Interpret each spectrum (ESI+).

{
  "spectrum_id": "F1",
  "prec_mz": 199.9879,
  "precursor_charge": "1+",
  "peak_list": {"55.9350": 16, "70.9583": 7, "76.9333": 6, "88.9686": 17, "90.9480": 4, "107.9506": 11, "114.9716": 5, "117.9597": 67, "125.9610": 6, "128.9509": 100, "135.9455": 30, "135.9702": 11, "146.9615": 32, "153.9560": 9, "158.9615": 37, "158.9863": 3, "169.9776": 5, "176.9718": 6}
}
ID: Reads as inorganic or metal-containing ion. Confidence 0.80. Retention time: 10.2 min.

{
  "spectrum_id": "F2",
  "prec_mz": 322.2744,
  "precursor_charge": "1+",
  "peak_list": {"62.0606": [100, "C2H8NO+"], "67.0547": [7, "C5H7+"], "79.0547": [4, "C6H7+"], "81.0703": [13, "C6H9+"], "93.0701": [8, "C7H9+"], "95.0858": [10, "C7H11+"], "105.0704": 4, "121.1014": [8, "C9H13+"], "123.1169": 4, "135.1174": 3, "145.1009": 3, "159.1170": 3, "177.1637": 3, "199.0267": 4, "243.2114": [4, "C18H27+ loss of C2H9NO2"], "261.2216": [8, "C18H29O+ loss of C2H7NO"], "304.2617": 3, "322.2748": [18, "C20H36NO2+ precursor"]}
}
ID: Tentatively the lipid NAE 18:3 (C20H35NO2, [M+H]+). Confidence 0.96. Retention time: 10.4 min.

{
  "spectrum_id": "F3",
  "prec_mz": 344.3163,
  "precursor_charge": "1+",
  "peak_list": {"57.0704": [11, "C4H9+"], "69.0703": [8, "C5H9+"], "71.0859": [12, "C5H11+"], "81.0702": [25, "C6H9+"], "95.0858": [18, "C7H11+"], "107.0863": [7, "C8H11+"], "109.1014": [16, "C8H13+"], "121.1014": [9, "C9H13+"], "123.1172": [11, "C9H15+"], "125.0973": [9, "C8H13O+"], "135.1167": [10, "C10H15+"], "141.1275": [8, "C9H17O+"], "168.9256": 7, "205.1954": 7, "226.2778": 7, "245.2271": [24, "C18H29+ loss of C2H13NO3"], "263.2369": [13, "C18H31O+ loss of C2H11NO2"], "281.2480": [100, "C18H33O2+ loss of C2H9NO"]}
}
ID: Likely formula C20H38O3 ([M+NH4]+, ion C20H42NO3+). Confidence 0.89. Retention time: 10.9 min.

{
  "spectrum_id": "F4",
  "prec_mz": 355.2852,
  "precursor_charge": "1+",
  "peak_list": {"67.0547": [56, "C5H7+"], "69.0703": [30, "C5H9+"], "81.0702": [100, "C6H9+"], "83.0858": [33, "C6H11+"], "93.0703": [21, "C7H9+"], "95.0857": [92, "C7H11+"], "97.1014": [25, "C7H13+"], "107.0857": [22, "C8H11+"], "109.1014": [63, "C8H13+"], "121.1013": [40, "C9H13+"], "123.1169": [40, "C9H15+"], "133.1015": [25, "C10H13+"], "135.1171": [24, "C10H15+"], "149.1326": [21, "C11H17+"], "161.1326": [23, "C12H17+"], "245.2267": [70, "C18H29+"], "263.2372": [63, "C18H31O+ loss of C3H8O3"], "337.2745": [46, "C21H37O3+ loss of H2O"]}
}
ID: Likely formula C21H38O4 ([M+H]+, ion C21H39O4+). Confidence 0.97. Retention time: 11.0 min.

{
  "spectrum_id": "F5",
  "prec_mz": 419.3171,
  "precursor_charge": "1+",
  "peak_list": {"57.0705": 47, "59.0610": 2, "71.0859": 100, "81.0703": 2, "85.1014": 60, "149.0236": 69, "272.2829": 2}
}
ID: Ranked ion formulas (unconfirmed): C26H43O4+ 0.66. If right, neutral C26H42O4, [M+H]+. Under C26H43O4+: assigned ions: 149.0236 C8H5O3+, 85.1014 C6H13+, 71.0859 C5H11+, 57.0705 C4H9+. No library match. Retention time: 10.7 min.

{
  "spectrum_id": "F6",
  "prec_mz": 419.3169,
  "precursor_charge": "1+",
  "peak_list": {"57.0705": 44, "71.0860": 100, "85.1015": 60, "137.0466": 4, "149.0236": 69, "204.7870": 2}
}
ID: Ranked ion formulas (unconfirmed): C26H43O4+ 0.74. If right, neutral C26H42O4, [M+H]+. Under C26H43O4+: fragments: 149.0236 C8H5O3+, 85.1015 C6H13+, 71.0860 C5H11+, 57.0705 C4H9+. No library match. Retention time: 10.3 min.

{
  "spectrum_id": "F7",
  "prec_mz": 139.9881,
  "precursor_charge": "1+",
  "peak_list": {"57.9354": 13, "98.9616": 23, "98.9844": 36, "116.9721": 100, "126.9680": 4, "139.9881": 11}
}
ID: Reads as inorganic or metal-containing ion. Confidence 0.80. Retention time: 10.9 min.

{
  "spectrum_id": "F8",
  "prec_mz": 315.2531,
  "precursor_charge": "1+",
  "peak_list": {"67.0547": [63, "C5H7+"], "69.0704": [24, "C5H9+"], "81.0702": [100, "C6H9+"], "83.0857": [20, "C6H11+"], "93.0701": [17, "C7H9+"], "95.0857": [84, "C7H11+"], "97.1014": [17, "C7H13+"], "107.0858": [24, "C8H11+"], "109.1015": [46, "C8H13+"], "121.1012": [23, "C9H13+"], "123.1172": [31, "C9H15+"], "125.0963": [14, "C8H13O+"], "135.1169": [23, "C10H15+"], "137.1330": [22, "C10H17+"], "139.1121": [16, "C9H15O+"], "185.1176": [16, "C10H17O3+"], "261.2233": 18, "279.2322": [98, "C18H31O2+ loss of 2 H2O"]}
}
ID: Likely formula C18H34O4 ([M+H]+, ion C18H35O4+). Likely class: Fatty Acyls. Confidence 0.90. Retention time: 10.3 min.

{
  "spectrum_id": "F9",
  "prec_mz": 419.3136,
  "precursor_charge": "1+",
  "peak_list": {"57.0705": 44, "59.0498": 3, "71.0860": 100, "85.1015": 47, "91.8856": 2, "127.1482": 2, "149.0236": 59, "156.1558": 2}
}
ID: Low-mass fragments fit 85.1015 C6H13+, 71.0860 C5H11+, 57.0705 C4H9+. Ranked ion formulas (unconfirmed): C24H44NaO4+ 0.26. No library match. Retention time: 10.8 min.

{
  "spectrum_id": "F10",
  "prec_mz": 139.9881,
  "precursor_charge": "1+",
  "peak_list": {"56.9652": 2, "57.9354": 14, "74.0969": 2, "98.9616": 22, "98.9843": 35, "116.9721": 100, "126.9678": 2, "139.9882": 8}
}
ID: Reads as inorganic or metal-containing ion. Confidence 0.80. Retention time: 10.2 min.

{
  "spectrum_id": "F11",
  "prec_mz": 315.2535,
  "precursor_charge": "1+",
  "peak_list": {"67.0547": [46, "C5H7+"], "69.0703": [15, "C5H9+"], "71.0859": [38, "C5H11+"], "81.0702": [79, "C6H9+"], "85.1014": [43, "C6H13+"], "95.0857": [77, "C7H11+"], "99.0806": [32, "C6H11O+"], "107.0857": [14, "C8H11+"], "109.1014": [28, "C8H13+"], "113.0962": [40, "C7H13O+"], "121.1014": [15, "C9H13+"], "123.1170": [20, "C9H15+"], "133.1013": [24, "C10H13+"], "137.1327": [16, "C10H17+"], "147.1170": [27, "C11H15+"], "149.1328": [21, "C11H17+"], "261.2216": [16, "C18H29O+ loss of 3 H2O"], "279.2323": [100, "C18H31O2+ loss of 2 H2O"]}
}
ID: Likely formula C18H34O4 ([M+H]+, ion C18H35O4+). Likely class: Fatty Acyls. Confidence 0.93. Retention time: 10.3 min.

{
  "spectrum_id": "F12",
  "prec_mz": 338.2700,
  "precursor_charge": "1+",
  "peak_list": {"57.0705": [20, "C4H9+"], "62.0606": [100, "C2H8NO+"], "67.0546": [16, "C5H7+"], "69.0704": [33, "C5H9+"], "81.0702": [33, "C6H9+"], "83.0859": [31, "C6H11+"], "95.0857": [33, "C7H11+"], "97.1015": [29, "C7H13+"], "107.0857": [18, "C8H11+"], "109.1014": [20, "C8H13+"], "121.1015": [19, "C9H13+"], "196.1333": [47, "C11H18NO2+"], "214.1440": [62, "C11H20NO3+"], "277.2176": [21, "C18H29O2+ loss of C2H7NO"], "299.0616": 29, "320.2591": [84, "C20H34NO2+ loss of H2O"], "321.3150": 18, "338.2711": [43, "C20H36NO3+ precursor"]}
}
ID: Tentatively the lipid NAE 18:3;O (C20H35NO3, [M+H]+). Confidence 0.74. Retention time: 10.6 min.

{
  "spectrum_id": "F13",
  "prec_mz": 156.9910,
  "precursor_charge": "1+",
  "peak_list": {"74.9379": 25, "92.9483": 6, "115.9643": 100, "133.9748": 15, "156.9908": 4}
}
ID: Reads as inorganic or metal-containing ion. Confidence 0.80. Retention time: 11.0 min.

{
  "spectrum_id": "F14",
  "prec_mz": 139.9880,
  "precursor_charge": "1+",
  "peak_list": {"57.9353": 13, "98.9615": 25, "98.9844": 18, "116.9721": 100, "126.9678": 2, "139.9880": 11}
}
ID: Reads as inorganic or metal-containing ion. Confidence 0.80. Retention time: 10.7 min.

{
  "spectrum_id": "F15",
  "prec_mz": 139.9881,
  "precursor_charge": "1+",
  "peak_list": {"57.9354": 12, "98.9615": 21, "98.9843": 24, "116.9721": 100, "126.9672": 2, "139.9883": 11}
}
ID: Reads as inorganic or metal-containing ion. Confidence 0.80. Retention time: 10.4 min.

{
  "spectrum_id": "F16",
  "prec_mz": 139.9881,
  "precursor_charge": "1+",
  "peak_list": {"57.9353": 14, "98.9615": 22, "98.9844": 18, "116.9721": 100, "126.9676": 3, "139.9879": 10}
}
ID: Reads as inorganic or metal-containing ion. Confidence 0.80. Retention time: 10.8 min.

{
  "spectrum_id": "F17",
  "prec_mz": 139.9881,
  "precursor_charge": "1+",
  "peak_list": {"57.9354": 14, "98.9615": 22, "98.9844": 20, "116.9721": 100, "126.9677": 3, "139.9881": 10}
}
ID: Reads as inorganic or metal-containing ion. Confidence 0.80. Retention time: 10.6 min.

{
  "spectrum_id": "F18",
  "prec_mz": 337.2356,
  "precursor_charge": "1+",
  "peak_list": {"55.0548": [6, "C4H7+"], "67.0549": [10, "C5H7+"], "69.0704": [13, "C5H9+"], "81.0703": [14, "C6H9+"], "95.0856": [11, "C7H11+"], "109.1012": [9, "C8H13+"], "121.1012": [5, "C9H13+"], "137.0575": [26, "C6H10NaO2+"], "165.0894": [7, "C8H14NaO2+"], "193.1207": [7, "C10H18NaO2+"], "235.1312": [7, "C12H20NaO3+"], "235.1667": [16, "C13H24NaO2+"], "249.1462": [12, "C13H22NaO3+ loss of C5H12O"], "249.1834": [25, "C14H26NaO2+ loss of C4H8O2"], "277.1784": [7, "C15H26NaO3+ loss of C3H8O"], "291.1932": [8, "C16H28NaO3+ loss of C2H6O"], "319.2252": [7, "C18H32NaO3+ loss of H2O"], "337.2355": [100, "C18H34NaO4+ precursor"]}
}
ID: Best ion formula, uncertain: C18H34NaO4+. This scan alone may not settle the call. Confidence 0.72. Retention time: 11.0 min.

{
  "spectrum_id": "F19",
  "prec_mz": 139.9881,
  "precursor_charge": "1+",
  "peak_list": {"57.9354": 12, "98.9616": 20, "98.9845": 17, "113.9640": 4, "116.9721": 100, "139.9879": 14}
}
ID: Reads as inorganic or metal-containing ion. Confidence 0.80. Retention time: 11.2 min.

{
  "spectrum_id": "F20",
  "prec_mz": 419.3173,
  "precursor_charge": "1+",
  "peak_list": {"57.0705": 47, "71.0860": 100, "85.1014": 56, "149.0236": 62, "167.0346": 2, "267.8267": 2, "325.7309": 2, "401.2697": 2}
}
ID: Ranked ion formulas (unconfirmed): C26H43O4+ 0.55. If right, neutral C26H42O4, [M+H]+. Under C26H43O4+: main product ions: 149.0236 C8H5O3+, 85.1014 C6H13+, 71.0860 C5H11+, 57.0705 C4H9+. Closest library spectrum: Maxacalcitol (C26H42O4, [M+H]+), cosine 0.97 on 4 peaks; too weak to name it. Retention time: 10.5 min.

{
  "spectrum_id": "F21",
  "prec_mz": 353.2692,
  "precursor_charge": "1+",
  "peak_list": {"67.0547": [33, "C5H7+"], "79.0546": [17, "C6H7+"], "81.0702": [53, "C6H9+"], "93.0701": [25, "C7H9+"], "95.0857": [48, "C7H11+"], "107.0857": [28, "C8H11+"], "109.1014": [31, "C8H13+"], "121.1013": [33, "C9H13+"], "123.1170": [20, "C9H15+"], "135.1170": [32, "C10H15+"], "145.1014": [16, "C11H13+"], "149.1328": [30, "C11H17+"], "159.1172": [17, "C12H15+"], "163.1485": [18, "C12H19+"], "173.1328": [22, "C13H17+"], "243.2112": [30, "C18H27+"], "261.2217": [100, "C18H29O+ loss of C3H8O3"], "353.2688": [22, "C21H37O4+ precursor"]}
}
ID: Tentatively the lipid MG 18:3 (C21H36O4, [M+H]+). Confidence 0.57. Retention time: 10.8 min.

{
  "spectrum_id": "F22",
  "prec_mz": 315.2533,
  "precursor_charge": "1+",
  "peak_list": {"67.0547": [49, "C5H7+"], "69.0703": [24, "C5H9+"], "81.0702": [79, "C6H9+"], "83.0858": [19, "C6H11+"], "93.0701": [20, "C7H9+"], "95.0857": [74, "C7H11+"], "97.1013": [22, "C7H13+"], "107.0857": [21, "C8H11+"], "109.1014": [43, "C8H13+"], "121.1014": [32, "C9H13+"], "123.1170": [30, "C9H15+"], "135.1169": [22, "C10H15+"], "137.1327": [18, "C10H17+"], "139.1120": [21, "C9H15O+"], "147.1170": [20, "C11H15+"], "165.1275": [14, "C11H17O+"], "261.2217": [26, "C18H29O+ loss of 3 H2O"], "279.2323": [100, "C18H31O2+ loss of 2 H2O"]}
}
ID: Tentatively the lipid FA 18:1;O2 (C18H34O4, [M+H]+). Confidence 0.55. Retention time: 10.4 min.

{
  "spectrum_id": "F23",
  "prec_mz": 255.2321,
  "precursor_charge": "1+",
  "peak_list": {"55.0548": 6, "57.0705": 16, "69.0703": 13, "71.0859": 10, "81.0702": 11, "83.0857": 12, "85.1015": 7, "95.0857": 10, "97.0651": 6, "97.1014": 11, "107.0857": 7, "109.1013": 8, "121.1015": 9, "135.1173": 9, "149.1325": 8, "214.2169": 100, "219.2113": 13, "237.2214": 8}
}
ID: Composition C16H31O2+; not identified further. Some main peaks are unassigned, so the spectrum may be mixed. Retention time: 11.1 min.

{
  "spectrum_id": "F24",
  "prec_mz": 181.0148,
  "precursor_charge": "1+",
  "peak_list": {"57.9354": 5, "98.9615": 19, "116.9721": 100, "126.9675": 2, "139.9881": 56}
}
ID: Reads as inorganic or metal-containing ion. Confidence 0.80. Retention time: 10.9 min.

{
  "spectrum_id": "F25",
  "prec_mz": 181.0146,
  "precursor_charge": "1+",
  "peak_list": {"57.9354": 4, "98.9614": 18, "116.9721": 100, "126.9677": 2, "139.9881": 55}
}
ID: Reads as inorganic or metal-containing ion. Confidence 0.80. Retention time: 10.5 min.

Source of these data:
MS platform: Q Exactive
Study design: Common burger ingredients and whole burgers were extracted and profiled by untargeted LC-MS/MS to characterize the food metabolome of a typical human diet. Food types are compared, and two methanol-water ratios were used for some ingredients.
Extract: methanol-water 1:1
Material: Burger
Method: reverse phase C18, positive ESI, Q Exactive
Dataset: Burger ingredients common human diet
MassIVE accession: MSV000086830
